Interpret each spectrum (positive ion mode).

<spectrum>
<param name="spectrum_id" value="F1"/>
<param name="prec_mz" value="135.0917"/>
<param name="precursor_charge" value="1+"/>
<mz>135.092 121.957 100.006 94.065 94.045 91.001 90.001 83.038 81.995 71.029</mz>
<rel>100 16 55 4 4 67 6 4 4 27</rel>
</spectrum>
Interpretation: Best ion formula, uncertain: C8H11N2+. Possibly formed in the source. It comes off at 6.9 min.

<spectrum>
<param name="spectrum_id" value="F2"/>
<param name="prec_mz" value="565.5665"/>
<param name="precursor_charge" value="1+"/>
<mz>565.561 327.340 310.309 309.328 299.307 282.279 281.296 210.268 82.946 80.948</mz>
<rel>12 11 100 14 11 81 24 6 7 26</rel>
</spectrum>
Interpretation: Likely N-[2-(hexadecanoylamino)ethyl]octadecanamide, CCCCCCCCCCCCCCCCCC(=O)NCCNC(=O)CCCCCCCCCCCCCCC or a close isomer (C36H72N2O2, [M+H]+). Confidence 0.72. It comes off at 6.9 min.
Ranked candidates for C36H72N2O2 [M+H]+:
- N-[2-(hexadecanoylamino)ethyl]octadecanamide, CCCCCCCCCCCCCCCCCC(=O)NCCNC(=O)CCCCCCCCCCCCCCC (72%)
- something else (28%)

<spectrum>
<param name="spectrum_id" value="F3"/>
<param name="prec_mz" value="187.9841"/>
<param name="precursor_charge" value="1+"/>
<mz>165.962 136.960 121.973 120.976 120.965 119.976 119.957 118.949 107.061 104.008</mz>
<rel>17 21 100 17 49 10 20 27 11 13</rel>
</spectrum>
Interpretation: Likely inorganic or metal-containing ion. Confidence 0.80. It comes off at 6.9 min.

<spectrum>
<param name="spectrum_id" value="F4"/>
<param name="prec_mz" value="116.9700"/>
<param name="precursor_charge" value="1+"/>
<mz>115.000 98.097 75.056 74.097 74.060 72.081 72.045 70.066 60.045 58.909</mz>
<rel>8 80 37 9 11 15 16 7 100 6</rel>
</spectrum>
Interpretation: Not annotated. It comes off at 6.9 min.

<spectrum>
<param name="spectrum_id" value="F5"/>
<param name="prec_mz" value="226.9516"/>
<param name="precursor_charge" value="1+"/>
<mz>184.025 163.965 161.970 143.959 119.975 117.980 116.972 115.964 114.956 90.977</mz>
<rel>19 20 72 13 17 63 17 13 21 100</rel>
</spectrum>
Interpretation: Likely inorganic or metal-containing ion. Confidence 0.80. It comes off at 6.9 min.

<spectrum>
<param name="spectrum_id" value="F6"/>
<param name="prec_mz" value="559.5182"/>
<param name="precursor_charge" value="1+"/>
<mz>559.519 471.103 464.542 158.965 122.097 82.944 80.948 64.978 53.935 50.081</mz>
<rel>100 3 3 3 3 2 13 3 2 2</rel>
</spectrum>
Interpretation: Composition C34H68N2NaO2+; not identified further. Another ion of the same compound would help confirm this. It comes off at 6.9 min.

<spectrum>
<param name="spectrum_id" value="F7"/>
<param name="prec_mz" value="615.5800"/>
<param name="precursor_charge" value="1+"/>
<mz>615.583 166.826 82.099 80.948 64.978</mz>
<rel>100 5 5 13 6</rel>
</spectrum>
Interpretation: Composition C38H76N2NaO2+; not identified further. Another ion of the same compound would help confirm this. It comes off at 7.0 min.

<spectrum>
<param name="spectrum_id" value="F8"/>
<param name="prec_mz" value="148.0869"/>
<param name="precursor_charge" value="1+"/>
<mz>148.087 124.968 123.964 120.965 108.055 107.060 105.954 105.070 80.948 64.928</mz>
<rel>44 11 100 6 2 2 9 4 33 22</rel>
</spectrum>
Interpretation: Best ion formula, uncertain: C8H10N3+. Some main peaks are unassigned, so the spectrum may be mixed. It comes off at 7.0 min.

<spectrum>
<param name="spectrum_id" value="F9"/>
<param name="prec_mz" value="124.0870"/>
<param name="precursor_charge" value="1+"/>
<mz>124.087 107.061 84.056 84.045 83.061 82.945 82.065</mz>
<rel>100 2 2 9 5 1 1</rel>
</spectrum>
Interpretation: Composition C6H10N3+; not identified further. It comes off at 7.0 min.

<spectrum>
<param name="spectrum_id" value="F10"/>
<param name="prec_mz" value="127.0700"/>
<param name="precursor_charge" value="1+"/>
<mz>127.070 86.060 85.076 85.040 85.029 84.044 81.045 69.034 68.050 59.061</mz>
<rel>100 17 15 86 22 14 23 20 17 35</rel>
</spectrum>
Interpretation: Unknown. It comes off at 7.0 min.

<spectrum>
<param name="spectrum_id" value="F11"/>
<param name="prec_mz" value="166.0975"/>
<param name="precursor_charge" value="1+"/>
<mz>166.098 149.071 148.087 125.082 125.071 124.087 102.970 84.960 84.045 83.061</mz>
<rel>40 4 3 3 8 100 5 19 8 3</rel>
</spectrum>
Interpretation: Likely formula C8H11N3O ([M+H]+, ion C8H12N3O+). Confidence 0.85. It comes off at 7.0 min.
Ranked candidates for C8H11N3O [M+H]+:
- N-(2,4-diaminophenyl)acetamide, CC(=O)Nc1ccc(N)cc1N (8%)
- CC(=O)Nc1cnc(C)nc1C (in silico) (5%)
- N-(2,5-dimethylpyrimidin-4-yl)acetamide, CC(=O)Nc1nc(C)ncc1C (in silico) (3%)
- something else (84%)

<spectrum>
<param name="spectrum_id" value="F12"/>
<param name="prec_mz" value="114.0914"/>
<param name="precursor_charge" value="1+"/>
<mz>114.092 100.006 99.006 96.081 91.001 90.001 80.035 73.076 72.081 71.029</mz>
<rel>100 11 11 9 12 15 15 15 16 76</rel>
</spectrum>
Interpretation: Composition C6H12NO+; not identified further. Some main peaks are unassigned, so the spectrum may be mixed. It comes off at 7.0 min.

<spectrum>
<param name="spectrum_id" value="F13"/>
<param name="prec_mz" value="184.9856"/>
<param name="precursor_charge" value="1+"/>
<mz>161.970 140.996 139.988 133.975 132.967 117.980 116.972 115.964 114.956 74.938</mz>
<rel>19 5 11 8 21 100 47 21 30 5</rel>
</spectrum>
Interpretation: Likely inorganic or metal-containing ion. Confidence 0.80. It comes off at 7.0 min.

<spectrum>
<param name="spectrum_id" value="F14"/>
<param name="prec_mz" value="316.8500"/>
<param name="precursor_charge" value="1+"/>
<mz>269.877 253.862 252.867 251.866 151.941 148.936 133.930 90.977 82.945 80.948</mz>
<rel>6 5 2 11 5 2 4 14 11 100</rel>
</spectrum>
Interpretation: Likely inorganic or metal-containing ion. Confidence 0.80. It comes off at 7.0 min.

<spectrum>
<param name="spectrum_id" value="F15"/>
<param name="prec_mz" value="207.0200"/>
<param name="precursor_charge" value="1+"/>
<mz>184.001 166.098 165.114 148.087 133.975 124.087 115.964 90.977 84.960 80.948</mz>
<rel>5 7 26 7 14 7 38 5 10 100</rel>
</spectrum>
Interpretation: Unassigned. It comes off at 7.0 min.

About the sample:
Source given for the study: environmental samples
Acquired on: Q Exactive
Preparation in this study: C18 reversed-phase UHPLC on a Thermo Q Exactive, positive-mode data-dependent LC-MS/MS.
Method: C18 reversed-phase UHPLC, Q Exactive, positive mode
Data set: EMP 500 Metabolomics
Accession: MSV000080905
